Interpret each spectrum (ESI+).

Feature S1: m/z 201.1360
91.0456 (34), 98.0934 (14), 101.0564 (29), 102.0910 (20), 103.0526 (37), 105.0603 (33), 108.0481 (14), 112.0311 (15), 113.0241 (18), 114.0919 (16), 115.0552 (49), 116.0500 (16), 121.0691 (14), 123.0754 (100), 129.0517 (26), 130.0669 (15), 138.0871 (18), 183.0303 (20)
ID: Unknown. Retention time: 5.0 min.

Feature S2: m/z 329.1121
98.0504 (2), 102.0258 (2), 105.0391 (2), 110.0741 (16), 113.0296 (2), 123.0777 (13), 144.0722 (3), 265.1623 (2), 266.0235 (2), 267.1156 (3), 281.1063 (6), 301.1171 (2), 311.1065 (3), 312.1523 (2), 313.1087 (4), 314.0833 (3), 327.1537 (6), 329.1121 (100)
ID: Neutral losses: CO to 301.1171, CH4S to 281.1063. Retention time: 5.4 min.

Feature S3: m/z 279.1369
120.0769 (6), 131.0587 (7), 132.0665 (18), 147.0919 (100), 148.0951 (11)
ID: Likely alpha-ribazole, Cc1cc2ncn(C3OC(CO)C(O)C3O)c2cc1C (C14H18N2O4, [M+H]+). Retention time: 5.6 min.
Peak formulas, by exact mass: 147.0919: C9H11N2+ from *n1cnc2cc(C)c(C)cc21 | 132.0665: C5H10NO3+ loss of C9H9NO
Structure candidates for C14H18N2O4 [M+H]+, most likely first: alpha-ribazole, Cc1cc2ncn(C3OC(CO)C(O)C3O)c2cc1C (81%) | not listed (19%)

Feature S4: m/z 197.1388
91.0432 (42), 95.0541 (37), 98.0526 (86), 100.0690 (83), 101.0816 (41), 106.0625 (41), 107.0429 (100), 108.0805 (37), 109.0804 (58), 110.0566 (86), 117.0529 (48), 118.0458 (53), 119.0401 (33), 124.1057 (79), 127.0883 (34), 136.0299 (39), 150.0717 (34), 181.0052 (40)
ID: Small ions: 108.0805 C7H10N+, 101.0816 C3H9N4+. Retention time: 5.7 min.

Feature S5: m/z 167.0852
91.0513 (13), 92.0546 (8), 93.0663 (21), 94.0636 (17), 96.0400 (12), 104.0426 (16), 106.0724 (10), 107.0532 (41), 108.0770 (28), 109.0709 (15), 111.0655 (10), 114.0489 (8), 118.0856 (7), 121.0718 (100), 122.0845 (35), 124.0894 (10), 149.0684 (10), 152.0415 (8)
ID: Small ions: 118.0856 C5H12NO2+. Retention time: 5.9 min.

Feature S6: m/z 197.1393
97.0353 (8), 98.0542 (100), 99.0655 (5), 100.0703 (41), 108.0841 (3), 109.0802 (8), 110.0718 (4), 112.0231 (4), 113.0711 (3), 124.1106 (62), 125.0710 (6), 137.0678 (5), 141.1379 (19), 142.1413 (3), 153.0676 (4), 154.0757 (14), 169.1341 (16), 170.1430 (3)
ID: Small ions: 141.1379 C8H17N2+, 99.0655 C3H7N4+. Retention time: 5.9 min.

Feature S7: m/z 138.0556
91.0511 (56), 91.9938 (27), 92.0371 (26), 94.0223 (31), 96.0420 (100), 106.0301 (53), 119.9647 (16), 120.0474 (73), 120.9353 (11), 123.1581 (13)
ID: Tentative composition C7H8NO2+. Retention time: 6.0 min.

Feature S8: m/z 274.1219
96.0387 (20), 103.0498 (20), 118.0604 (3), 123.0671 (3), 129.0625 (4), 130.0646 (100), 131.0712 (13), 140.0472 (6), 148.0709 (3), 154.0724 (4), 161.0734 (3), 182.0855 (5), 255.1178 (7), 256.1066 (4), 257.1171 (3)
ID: Tentative composition C14H16N3O3+. A better scan would help confirm this. Retention time: 6.2 min.
Peak formulas, by exact mass: 256.1066: C14H14N3O2+ loss of H2O | 131.0712: C6H11O3+ loss of C8H5N3 | 130.0646: C9H8N+ loss of C5H8N2O3 | 103.0498: C3H7N2O2+ loss of C11H9NO

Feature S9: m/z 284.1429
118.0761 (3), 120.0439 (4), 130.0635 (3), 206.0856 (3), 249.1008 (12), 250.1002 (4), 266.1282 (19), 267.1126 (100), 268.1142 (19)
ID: Reads as metal adduct ion. Retention time: 6.5 min.

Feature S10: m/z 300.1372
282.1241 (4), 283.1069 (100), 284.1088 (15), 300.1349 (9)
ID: Formula candidates: C16H18N3O3+, score 0.82. Top candidate: [M+H]+ of C16H17N3O3. Under C16H18N3O3+: fragment formulas: 283.1069 C16H15N2O3+, 282.1241 C16H16N3O2+. Retention time: 7.0 min.

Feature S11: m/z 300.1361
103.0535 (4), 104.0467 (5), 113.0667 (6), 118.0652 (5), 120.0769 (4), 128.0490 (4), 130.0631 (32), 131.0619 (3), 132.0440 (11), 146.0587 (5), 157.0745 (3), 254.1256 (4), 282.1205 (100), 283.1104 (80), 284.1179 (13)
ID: The ion is C16H18N3O3+. A better scan would help confirm this. Retention time: 7.2 min.

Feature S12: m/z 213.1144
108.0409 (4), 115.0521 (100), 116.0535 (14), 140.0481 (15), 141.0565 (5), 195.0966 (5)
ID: Tentative composition C11H17O4+. This spectrum alone may not be enough to confirm it. Much of the strong signal is not assigned to this ion. Retention time: 7.2 min.

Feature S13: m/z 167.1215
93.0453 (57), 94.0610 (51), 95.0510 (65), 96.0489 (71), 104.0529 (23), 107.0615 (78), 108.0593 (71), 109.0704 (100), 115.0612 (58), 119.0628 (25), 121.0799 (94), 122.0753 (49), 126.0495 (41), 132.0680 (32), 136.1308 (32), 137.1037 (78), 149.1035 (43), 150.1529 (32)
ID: Neutral losses: C2H6O to 121.0799. Retention time: 7.2 min.

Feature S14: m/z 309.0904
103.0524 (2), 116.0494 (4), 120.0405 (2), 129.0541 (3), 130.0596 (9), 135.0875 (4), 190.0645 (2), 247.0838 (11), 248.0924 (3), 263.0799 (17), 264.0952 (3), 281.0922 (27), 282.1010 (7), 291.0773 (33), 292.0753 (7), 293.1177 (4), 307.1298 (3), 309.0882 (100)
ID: Likely formula C17H12N2O4 ([M+H]+, ion C17H13N2O4+). A better scan would help confirm this. Retention time: 8.0 min.
Peak formulas, by exact mass: 309.0882: C17H13N2O4+ precursor | 291.0773: C17H11N2O3+ loss of H2O | 281.0922: C16H13N2O3+ loss of CO | 263.0799: C16H11N2O2+ loss of CH2O2 | 190.0645: C14H8N+ loss of C3H5NO4 | 116.0494: C8H6N+ loss of C9H7NO4
Structure candidates for C17H12N2O4 [M+H]+, most likely first: Flazin, O=C(O)c1cc2c([nH]c3ccccc32)c(-c2ccc(CO)o2)n1 (34%) | not listed (66%)

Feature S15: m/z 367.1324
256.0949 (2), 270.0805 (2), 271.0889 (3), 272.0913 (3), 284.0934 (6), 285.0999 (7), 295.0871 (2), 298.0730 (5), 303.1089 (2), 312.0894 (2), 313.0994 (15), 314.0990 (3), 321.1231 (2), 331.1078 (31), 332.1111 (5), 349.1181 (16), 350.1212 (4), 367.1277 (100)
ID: Tentative composition C20H19N2O5+. Retention time: 8.2 min.
Peak formulas, by exact mass: 367.1277: C20H19N2O5+ precursor | 349.1181: C20H17N2O4+ loss of H2O | 331.1078: C20H15N2O3+ loss of 2 H2O | 321.1231: C19H17N2O3+ loss of CH2O2 | 313.0994: C20H13N2O2+ loss of 3 H2O | 298.0730: C16H12NO5+ loss of C4H7N | 295.0871: C20H11N2O+ loss of H8O4 | 285.0999: C16H15NO4+• | 284.0934: C16H14NO4+ loss of C4H5NO | 272.0913: C15H14NO4+ loss of C5H5NO | 271.0889: C18H11N2O+ loss of C2H8O4

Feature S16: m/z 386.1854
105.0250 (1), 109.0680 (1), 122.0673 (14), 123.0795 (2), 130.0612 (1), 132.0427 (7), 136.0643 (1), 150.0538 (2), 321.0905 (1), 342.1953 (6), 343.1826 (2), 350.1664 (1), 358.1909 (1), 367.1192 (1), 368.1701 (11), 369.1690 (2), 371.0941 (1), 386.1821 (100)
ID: Likely formula C19H23N5O4 ([M+H]+, ion C19H24N5O4+). Retention time: 8.2 min.
Peak formulas, by exact mass: 386.1821: C19H24N5O4+ precursor | 368.1701: C19H22N5O3+ loss of H2O | 342.1953: C18H24N5O2+ loss of CO2 | 150.0538: C6H6N4O+• | 130.0612: C4H8N3O2+

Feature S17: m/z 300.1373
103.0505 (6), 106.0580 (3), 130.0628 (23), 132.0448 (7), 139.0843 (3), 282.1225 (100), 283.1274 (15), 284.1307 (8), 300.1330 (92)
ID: Likely formula C16H17N3O3 ([M+H]+, ion C16H18N3O3+). Retention time: 8.7 min.
Peak formulas, by exact mass: 300.1330: C16H18N3O3+ precursor | 282.1225: C16H16N3O2+ loss of H2O | 132.0448: C8H6NO+ loss of C8H12N2O2 | 103.0505: C3H7N2O2+ loss of C13H11NO
Structure candidates for C16H17N3O3 [M+H]+, most likely first: O=C1C2CC3(O)c4ccccc4NC3N2C(=O)C2CCCN12 (22%) | O=C1NC(CC23OC2Nc2ccccc23)C(=O)N2CCCC12 (in silico) (6%) | CC12CCC(=O)N1C(Cc1c[nH]c3ccccc13)C(=O)N2O (4%) | not listed (68%)

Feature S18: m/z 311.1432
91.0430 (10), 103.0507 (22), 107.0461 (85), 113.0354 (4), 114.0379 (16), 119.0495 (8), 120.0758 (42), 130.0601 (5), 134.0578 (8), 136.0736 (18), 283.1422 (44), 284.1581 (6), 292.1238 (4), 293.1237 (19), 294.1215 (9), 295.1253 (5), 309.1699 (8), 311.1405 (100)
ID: Tentative composition C18H19N2O3+. A better scan would help confirm this. Retention time: 8.8 min.

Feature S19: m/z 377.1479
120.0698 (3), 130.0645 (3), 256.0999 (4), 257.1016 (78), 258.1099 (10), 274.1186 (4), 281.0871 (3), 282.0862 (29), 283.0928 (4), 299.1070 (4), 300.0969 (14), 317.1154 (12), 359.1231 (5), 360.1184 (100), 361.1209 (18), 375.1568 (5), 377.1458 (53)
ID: Likely Riboflavin, Cc1cc2nc3c(=O)[nH]c(=O)nc-3n(CC(O)C(O)C(O)CO)c2cc1C (C17H20N4O6, [M+H]+). Class: Pteridines and derivatives. Retention time: 9.1 min.
Peak formulas, by exact mass: 377.1458: C17H21N4O6+ precursor | 360.1184: C17H18N3O6+ loss of NH3 | 317.1154: C16H17N2O5+ loss of CH4N2O | 300.0969: C15H14N3O4+ loss of C2H7NO2 | 282.0862: C15H12N3O3+ loss of C2H9NO3 | 258.1099: C10H16N3O5+ loss of C7H5NO | 257.1016: C12H17O6+ loss of C5H4N4
Structure candidates for C17H20N4O6 [M+H]+, most likely first: Riboflavin, Cc1cc2nc3c(=O)[nH]c(=O)nc-3n(CC(O)C(O)C(O)CO)c2cc1C (74%) | Cc1cc(CC(O)C(O)C(O)CO)c2nc3[nH]c(=O)[nH]c(=O)c3nc2c1C (5%) | not listed (21%)

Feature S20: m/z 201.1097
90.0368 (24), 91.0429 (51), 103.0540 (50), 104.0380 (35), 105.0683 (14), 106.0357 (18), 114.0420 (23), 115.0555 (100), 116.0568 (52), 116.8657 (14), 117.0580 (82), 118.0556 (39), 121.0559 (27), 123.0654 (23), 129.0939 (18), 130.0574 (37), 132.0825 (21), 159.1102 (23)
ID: Not annotated. Retention time: 9.1 min.

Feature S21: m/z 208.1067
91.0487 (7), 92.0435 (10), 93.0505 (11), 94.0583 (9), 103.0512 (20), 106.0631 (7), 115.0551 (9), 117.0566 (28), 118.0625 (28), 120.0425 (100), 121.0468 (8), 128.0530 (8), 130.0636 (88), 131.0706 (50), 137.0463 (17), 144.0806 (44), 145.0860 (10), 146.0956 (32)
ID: No annotation. Retention time: 9.8 min.

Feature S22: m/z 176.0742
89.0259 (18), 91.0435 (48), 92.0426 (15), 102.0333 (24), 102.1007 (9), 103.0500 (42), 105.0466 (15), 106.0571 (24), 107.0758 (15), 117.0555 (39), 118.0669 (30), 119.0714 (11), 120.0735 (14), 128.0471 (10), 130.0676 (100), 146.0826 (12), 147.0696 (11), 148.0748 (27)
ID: Neutral losses: CH2O2 to 130.0676. Retention time: 10.0 min.

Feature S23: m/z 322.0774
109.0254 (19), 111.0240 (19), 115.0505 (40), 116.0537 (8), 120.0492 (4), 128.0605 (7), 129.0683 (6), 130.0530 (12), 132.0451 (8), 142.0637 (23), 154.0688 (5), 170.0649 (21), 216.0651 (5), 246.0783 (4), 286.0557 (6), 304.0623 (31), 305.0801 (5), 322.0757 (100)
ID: Tentative composition C11H16NO10+. This spectrum alone may not be enough to confirm it. Retention time: 10.5 min.

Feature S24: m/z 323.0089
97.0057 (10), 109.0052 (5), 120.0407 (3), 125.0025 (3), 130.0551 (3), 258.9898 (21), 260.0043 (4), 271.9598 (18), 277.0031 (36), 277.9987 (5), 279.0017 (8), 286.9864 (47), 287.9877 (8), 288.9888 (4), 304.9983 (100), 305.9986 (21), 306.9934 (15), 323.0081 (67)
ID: Neutral losses: H2O to 304.9983, 2 H2O to 286.9864, CH2O2 to 277.0031. Retention time: 11.0 min.

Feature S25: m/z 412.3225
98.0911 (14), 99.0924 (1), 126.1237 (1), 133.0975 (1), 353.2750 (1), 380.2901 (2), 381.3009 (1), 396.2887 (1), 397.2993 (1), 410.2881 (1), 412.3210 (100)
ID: Tentative composition C27H42NO2+. A better scan would help confirm this. Retention time: 11.3 min.

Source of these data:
Sample origin: Bacillus velezensis
MS platform: micrOTOF-Q II
Preparation in this study: Cultivation in A1 liquid medium, ethyl acetate extraction, LC-MS on micrOTOF-Q II.
Medium: A1 liquid medium
Material: culture extract
Extract: ethyl acetate
Title: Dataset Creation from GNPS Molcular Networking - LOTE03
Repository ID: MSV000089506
